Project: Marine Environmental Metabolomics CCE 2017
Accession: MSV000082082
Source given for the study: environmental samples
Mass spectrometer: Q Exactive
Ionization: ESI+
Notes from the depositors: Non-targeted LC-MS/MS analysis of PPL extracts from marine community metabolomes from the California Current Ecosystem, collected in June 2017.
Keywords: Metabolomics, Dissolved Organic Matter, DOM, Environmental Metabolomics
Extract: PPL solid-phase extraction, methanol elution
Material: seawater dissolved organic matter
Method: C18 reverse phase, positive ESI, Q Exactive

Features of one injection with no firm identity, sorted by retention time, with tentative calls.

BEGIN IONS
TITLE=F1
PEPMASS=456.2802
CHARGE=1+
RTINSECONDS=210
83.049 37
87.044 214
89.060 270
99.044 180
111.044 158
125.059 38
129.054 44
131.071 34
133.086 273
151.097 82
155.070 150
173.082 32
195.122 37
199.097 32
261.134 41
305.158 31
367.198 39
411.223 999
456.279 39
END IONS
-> Neutral losses: C2H7N to 411.223. Tentative formulas, best first: C20H42NO10+ (86% of fragment height). Under C20H42NO10+: fragment formulas: 411.223 C18H35O10+, 155.070 C8H11O3+, 151.097 C6H15O4+, 133.086 C6H13O3+, 129.054 C6H9O3+, 111.044 C6H7O2+, 99.044 C5H7O2+, 89.060 C4H9O2+, 87.044 C4H7O2+. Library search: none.

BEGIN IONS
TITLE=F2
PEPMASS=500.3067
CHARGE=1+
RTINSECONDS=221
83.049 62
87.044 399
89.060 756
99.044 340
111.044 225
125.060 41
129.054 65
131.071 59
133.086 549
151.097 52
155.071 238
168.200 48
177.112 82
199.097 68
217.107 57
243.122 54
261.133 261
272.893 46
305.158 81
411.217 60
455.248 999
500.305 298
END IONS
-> Tentative composition C22H46NO11+.
Possible structures for C22H42O11 [M+NH4]+ (probability): CCOCCOCCOCCOC1COC2C(OCCOCCOCCOCCO)COC12 (in silico), p=12% | none of these, p=88%
Annotated peaks: m/z 500.305 precursor | m/z 455.248 C20H39O11+ (loss of C2H7N) | m/z 261.133 C12H21O6+ | m/z 243.122 C12H19O5+ | m/z 217.107 C10H17O5+ | m/z 199.097 C10H15O4+ | m/z 177.112 C8H17O4+ | m/z 155.071 C8H11O3+ | m/z 151.097 C6H15O4+ | m/z 133.086 C6H13O3+ | m/z 131.071 C6H11O3+ | m/z 129.054 C6H9O3+ | m/z 125.060 C7H9O2+ | m/z 111.044 C6H7O2+ | m/z 99.044 C5H7O2+ | m/z 89.060 C4H9O2+ | m/z 87.044 C4H7O2+ | m/z 83.049 C5H7O+

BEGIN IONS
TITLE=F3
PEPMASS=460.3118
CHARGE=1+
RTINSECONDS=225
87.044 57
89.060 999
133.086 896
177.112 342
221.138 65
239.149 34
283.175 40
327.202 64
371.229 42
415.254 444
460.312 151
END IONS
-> [M+NH4]+ of C20H42O10; best candidate, uncertain: PEG-10EO, CCOCCOCCOCCOCCOCCOCCOCCOCCOCCO. Likely class: Organooxygen compounds.
Possible structures for C20H42O10 [M+NH4]+ (probability): PEG-10EO, CCOCCOCCOCCOCCOCCOCCOCCOCCOCCO, p=55% | none of these, p=45%
Annotated peaks: m/z 460.312 precursor | m/z 415.254 C18H39O10+ (loss of C2H7N) | m/z 371.229 C16H35O9+ (loss of C4H11NO) | m/z 327.202 C14H31O8+ (loss of C6H15NO2) | m/z 283.175 C12H27O7+ (loss of C8H19NO3) | m/z 221.138 C10H21O5+ | m/z 177.112 C8H17O4+ | m/z 133.086 C6H13O3+ | m/z 89.060 C4H9O2+ | m/z 87.044 C4H7O2+

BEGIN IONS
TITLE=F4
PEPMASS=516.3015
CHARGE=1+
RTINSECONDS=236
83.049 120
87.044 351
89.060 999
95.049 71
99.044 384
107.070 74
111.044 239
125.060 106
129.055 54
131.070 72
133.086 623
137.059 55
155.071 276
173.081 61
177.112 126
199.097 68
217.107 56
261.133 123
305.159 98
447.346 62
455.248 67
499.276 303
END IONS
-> Tentative composition C22H46NO12+.
Possible structures for C22H42O12 [M+NH4]+ (probability): OCCOCCOCCOCCOC1COC2C(OCCOCCOCCOCCO)COC12, p=28% | O=C(CCCCC(=O)OCCOCCOCCOCCO)OCCOCCOCCOCCO, p=6% | OCCOCCOCCOCCOCCOC1COC2C(OCCOCCOCCO)COC12 (in silico), p=3% | none of these, p=63%
Annotated peaks: m/z 499.276 C22H43O12+ (loss of NH3) | m/z 455.248 C20H39O11+ (loss of C2H7NO) | m/z 261.133 C12H21O6+ | m/z 217.107 C10H17O5+ | m/z 199.097 C10H15O4+ | m/z 177.112 C8H17O4+ | m/z 173.081 C8H13O4+ | m/z 155.071 C8H11O3+ | m/z 137.059 C8H9O2+ | m/z 133.086 C6H13O3+ | m/z 131.070 C6H11O3+ | m/z 129.055 C6H9O3+ | m/z 125.060 C7H9O2+ | m/z 111.044 C6H7O2+ | m/z 107.070 C4H11O3+ | m/z 99.044 C5H7O2+ | m/z 95.049 C6H7O+ | m/z 89.060 C4H9O2+ | m/z 87.044 C4H7O2+ | m/z 83.049 C5H7O+

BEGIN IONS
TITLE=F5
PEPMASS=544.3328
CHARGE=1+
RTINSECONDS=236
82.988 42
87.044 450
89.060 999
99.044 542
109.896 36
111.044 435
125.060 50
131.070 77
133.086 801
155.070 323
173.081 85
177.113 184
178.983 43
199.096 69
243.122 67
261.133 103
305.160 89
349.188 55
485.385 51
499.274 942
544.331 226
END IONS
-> Tentative composition C24H50NO12+.
Annotated peaks: m/z 544.331 precursor | m/z 499.274 C22H43O12+ (loss of C2H7N) | m/z 261.133 C12H21O6+ | m/z 243.122 C12H19O5+ | m/z 199.096 C10H15O4+ | m/z 178.983 C4H3O8+ | m/z 177.113 C8H17O4+ | m/z 173.081 C8H13O4+ | m/z 155.070 C8H11O3+ | m/z 133.086 C6H13O3+ | m/z 131.070 C6H11O3+ | m/z 125.060 C7H9O2+ | m/z 111.044 C6H7O2+ | m/z 99.044 C5H7O2+ | m/z 89.060 C4H9O2+ | m/z 87.044 C4H7O2+

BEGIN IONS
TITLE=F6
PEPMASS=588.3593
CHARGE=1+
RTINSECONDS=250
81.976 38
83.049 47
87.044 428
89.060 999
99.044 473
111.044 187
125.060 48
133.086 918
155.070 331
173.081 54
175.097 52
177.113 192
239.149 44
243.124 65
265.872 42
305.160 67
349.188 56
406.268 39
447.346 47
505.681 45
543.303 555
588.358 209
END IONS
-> Ion C26H54NO13+, likely [M+NH4]+ of C26H50O13; structure open.
Annotated peaks: m/z 588.358 precursor | m/z 543.303 C24H47O13+ (loss of C2H7N) | m/z 305.160 C14H25O7+ | m/z 239.149 C10H23O6+ | m/z 177.113 C8H17O4+ | m/z 175.097 C8H15O4+ | m/z 173.081 C8H13O4+ | m/z 155.070 C8H11O3+ | m/z 133.086 C6H13O3+ | m/z 125.060 C7H9O2+ | m/z 111.044 C6H7O2+ | m/z 99.044 C5H7O2+ | m/z 89.060 C4H9O2+ | m/z 87.044 C4H7O2+ | m/z 83.049 C5H7O+

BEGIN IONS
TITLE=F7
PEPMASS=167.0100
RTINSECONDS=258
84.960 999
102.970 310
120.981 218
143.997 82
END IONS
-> Probably not a sample metabolite as such: calcium adduct ion, CaC3H8N2O2Na+.

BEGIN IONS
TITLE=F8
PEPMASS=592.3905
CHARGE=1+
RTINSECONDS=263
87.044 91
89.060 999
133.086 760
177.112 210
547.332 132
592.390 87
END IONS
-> Ion C26H58NO13+, likely [M+NH4]+ of C26H54O13; structure open. Likely class: Organooxygen compounds.
Possible structures for C26H54O13 [M+NH4]+ (probability): CCOCCOCCOCCOCCOCCOCCOCCOCCOCCOCCOCCOCCO, p=43% | OCCOCCOCCOCCOCCOCCCCOCCOCCOCCOCCOCCOCCO, p=5% | none of these, p=52%
Annotated peaks: m/z 592.390 precursor | m/z 547.332 C24H51O13+ (loss of C2H7N) | m/z 177.112 C8H17O4+ | m/z 133.086 C6H13O3+ | m/z 89.060 C4H9O2+ | m/z 87.044 C4H7O2+

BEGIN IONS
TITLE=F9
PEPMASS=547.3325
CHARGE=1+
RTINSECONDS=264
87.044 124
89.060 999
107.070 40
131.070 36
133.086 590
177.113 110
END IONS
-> [M+H]+ of C24H50O13, probably dodecaethylene glycol, OCCOCCOCCOCCOCCOCCOCCOCCOCCOCCOCCOCCO. Likely class: Organooxygen compounds.
Possible structures for C24H50O13 [M+H]+ (probability): dodecaethylene glycol, OCCOCCOCCOCCOCCOCCOCCOCCOCCOCCOCCOCCO, p=84% | none of these, p=16%
Annotated peaks: m/z 177.113 C8H17O4+ | m/z 133.086 C6H13O3+ | m/z 107.070 C4H11O3+ | m/z 89.060 C4H9O2+ | m/z 87.044 C4H7O2+

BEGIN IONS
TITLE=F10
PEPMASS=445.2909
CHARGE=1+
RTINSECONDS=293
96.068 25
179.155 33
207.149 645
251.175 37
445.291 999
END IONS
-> Tentative formulas, best first: C22H41N2O7+ (100% of fragment height). Under C22H41N2O7+: fragments: 251.175 C14H23N2O2+, 207.149 C12H19N2O+, 179.155 C11H19N2+. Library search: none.

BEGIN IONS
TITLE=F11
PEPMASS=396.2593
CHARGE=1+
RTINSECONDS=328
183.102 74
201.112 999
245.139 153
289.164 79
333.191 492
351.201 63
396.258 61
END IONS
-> Tentative formulas, best first: C18H38NO8+ (72% of fragment height). If right, neutral C18H34O8, [M+NH4]+. Under C18H38NO8+: fragment formulas: 351.201 C16H31O8+, 333.191 C16H29O7+, 201.112 C10H17O4+, 183.102 C10H15O3+. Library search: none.

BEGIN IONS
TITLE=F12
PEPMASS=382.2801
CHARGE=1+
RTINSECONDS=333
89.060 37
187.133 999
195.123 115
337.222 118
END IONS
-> Neutral losses: C2H7N to 337.222. Tentative formulas, best first: C18H40NO7+ (91% of fragment height). Under C18H40NO7+: fragment formulas: 337.222 C16H33O7+, 195.123 C8H19O5+, 187.133 C10H19O3+. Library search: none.

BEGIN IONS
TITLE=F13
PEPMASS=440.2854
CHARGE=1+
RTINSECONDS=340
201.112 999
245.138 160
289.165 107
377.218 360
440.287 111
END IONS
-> Ion C20H42NO9+, likely [M+NH4]+ of C20H38O9; structure open.
Possible structures for C20H38O9 [M+NH4]+ (probability): CCOCCOCCOCCOCCOCCOC(=O)CCCCCCC(=O)O (in silico), p=12% | CCOCCOCCOC(=O)CCCCCCC(=O)OCCOCCOCCO (in silico), p=5% | none of these, p=83%
Annotated peaks: m/z 440.287 precursor | m/z 377.218 C18H33O8+ (loss of C2H9NO) | m/z 201.112 C10H17O4+

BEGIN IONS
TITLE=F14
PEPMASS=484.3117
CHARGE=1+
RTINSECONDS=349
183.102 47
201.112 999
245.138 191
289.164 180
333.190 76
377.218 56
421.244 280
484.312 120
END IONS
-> Tentative composition C22H46NO10+.
Annotated peaks: m/z 484.312 precursor | m/z 421.244 C20H37O9+ (loss of C2H9NO) | m/z 245.138 C12H21O5+ | m/z 201.112 C10H17O4+ | m/z 183.102 C10H15O3+

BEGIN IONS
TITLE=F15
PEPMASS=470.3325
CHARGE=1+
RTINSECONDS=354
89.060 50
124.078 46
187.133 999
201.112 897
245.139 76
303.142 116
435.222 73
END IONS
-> Tentative formulas, best first: C22H48NO9+ (66% of fragment height). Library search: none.
